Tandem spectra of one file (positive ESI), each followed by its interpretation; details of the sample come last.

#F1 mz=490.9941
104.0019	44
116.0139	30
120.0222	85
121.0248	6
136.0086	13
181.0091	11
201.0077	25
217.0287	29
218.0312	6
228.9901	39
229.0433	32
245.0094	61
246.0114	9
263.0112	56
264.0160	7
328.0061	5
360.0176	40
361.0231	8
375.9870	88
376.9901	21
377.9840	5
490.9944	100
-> Likely calcium adduct ion: CaC14H12N4O12Na+. Confidence 0.51. Observed at 156 s.

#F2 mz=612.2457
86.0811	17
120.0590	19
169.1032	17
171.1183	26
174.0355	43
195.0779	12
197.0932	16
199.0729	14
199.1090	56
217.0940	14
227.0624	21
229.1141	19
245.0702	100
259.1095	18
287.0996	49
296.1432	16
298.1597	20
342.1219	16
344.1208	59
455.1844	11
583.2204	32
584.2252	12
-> Formula: undetermined. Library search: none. Observed at 171 s.

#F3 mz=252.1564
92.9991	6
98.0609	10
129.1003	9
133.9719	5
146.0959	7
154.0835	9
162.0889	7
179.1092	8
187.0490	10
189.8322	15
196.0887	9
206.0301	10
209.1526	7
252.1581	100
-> Ion formula C12H23NNaO3+; adduct and structure open. Another ion of the same compound would help confirm this. Observed at 191 s.

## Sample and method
Species named by the depositors: Homo sapiens
MS platform: maXis
Method: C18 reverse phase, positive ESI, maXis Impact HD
Extract: SPE, 100% methanol elution
Setting: anaerobic
Strain: Bifidobacterium longum subsp. longum 1-6B
Medium: tryptic soy broth
Material: culture supernatant
Data set: HMP cultures full set
Keywords: bacteria, cultures, gut
